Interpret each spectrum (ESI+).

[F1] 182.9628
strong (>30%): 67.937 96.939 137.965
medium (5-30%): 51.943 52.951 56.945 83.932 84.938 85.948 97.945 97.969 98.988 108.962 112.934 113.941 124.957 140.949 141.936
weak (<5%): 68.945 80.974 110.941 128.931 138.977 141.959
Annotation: Reads as inorganic or metal-containing ion. (p = 0.80). Elutes at 14.1 min.

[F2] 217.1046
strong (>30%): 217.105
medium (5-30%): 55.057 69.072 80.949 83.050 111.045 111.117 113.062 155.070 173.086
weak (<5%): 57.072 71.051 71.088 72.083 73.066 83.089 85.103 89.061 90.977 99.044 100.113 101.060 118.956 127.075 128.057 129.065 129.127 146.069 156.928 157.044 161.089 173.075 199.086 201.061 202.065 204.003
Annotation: By mass alone: 89.061 C4H9O2+, 85.103 C6H13+, 73.066 C4H9O+. Commonly read as 89.061 (polyethylene glycol unit), though other structures fit. No formula scored well. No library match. Elutes at 14.0 min.

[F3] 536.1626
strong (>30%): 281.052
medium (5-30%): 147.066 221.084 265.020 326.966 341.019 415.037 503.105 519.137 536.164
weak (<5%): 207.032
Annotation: Reads as siloxane background ion. (p = 0.95). Elutes at 14.0 min.

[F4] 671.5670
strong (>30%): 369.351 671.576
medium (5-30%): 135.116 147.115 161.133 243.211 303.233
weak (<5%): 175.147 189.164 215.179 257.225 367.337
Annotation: Probably CE 20:5, C47H74O2, as [M+H]+. (p = 0.74). Elutes at 13.2 min.
Annotated peaks: 671.576 precursor; 369.351 C27H45+; 367.337 C27H43+; 303.233 C20H31O2+; 243.211 C18H27+; 161.133 C12H17+; 135.116 C10H15+

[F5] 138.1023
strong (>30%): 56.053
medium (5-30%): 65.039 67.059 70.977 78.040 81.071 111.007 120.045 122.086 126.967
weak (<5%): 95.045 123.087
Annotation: By mass alone: 81.071 C6H9+, 65.039 C5H5+. No formula scored well. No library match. Elutes at 14.0 min.

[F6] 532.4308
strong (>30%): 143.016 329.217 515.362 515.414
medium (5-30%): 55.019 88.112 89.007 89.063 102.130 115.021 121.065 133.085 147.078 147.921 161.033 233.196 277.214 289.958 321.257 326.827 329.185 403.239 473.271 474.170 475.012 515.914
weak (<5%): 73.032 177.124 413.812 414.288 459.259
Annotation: By mass alone: 88.112 C5H14N+, 55.019 C3H3O+. No formula scored well. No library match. Elutes at 13.8 min.

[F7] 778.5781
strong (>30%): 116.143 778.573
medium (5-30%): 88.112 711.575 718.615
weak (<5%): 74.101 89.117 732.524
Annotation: By mass alone: 116.143 C7H18N+, 88.112 C5H14N+. No formula scored well. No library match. Elutes at 13.4 min.

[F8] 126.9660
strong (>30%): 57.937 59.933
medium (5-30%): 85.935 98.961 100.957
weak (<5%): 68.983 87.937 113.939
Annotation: Reads as inorganic or metal-containing ion. (p = 0.80). Elutes at 14.1 min.

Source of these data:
Source: Homo sapiens
Instrument: Q-Tof Premier
Study design: Serum metabolomics of human samples analysed by LC-MS on a Q-Tof Premier.
This injection: material: serum; method: Q-Tof Premier
Project: serum metabolomics
